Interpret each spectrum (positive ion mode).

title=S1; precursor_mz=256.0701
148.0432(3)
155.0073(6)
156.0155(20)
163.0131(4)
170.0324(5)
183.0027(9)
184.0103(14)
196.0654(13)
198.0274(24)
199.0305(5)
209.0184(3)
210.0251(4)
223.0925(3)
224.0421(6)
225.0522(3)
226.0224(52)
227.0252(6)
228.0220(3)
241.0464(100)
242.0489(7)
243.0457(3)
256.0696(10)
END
Candidate ion formulas, none certain: C11H9F3N3O+ (score 0.12, explains 62%). Retention time: 4.3 min.

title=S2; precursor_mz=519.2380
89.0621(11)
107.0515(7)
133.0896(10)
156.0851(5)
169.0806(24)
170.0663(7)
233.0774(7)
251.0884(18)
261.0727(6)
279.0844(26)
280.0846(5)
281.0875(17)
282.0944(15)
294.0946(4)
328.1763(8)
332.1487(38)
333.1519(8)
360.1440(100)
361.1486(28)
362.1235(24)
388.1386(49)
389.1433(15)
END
Best ion formula, uncertain: C26H40NaO7S+. Another ion of the same compound would help confirm this. Some main peaks are unassigned, so the spectrum may be mixed. Retention time: 4.3 min.

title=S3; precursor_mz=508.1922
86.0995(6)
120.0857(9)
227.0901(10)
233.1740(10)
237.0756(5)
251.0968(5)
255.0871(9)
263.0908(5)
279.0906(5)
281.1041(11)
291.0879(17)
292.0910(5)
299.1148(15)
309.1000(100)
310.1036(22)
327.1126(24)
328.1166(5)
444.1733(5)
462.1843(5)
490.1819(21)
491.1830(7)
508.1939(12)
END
Losses from the precursor: H2O to 490.1819. Candidate ion formulas, none certain: C27H30N3O5S+ (score 0.08, explains 93%). Retention time: 4.2 min.

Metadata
Source: Homo sapiens
Mass spectrometer: maXis
Preparation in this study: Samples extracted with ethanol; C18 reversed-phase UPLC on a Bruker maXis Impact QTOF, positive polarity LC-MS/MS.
Clinical group: healthy late preterm infant
Method: C18 RP-UPLC maXis Impact positive mode
Material: feces
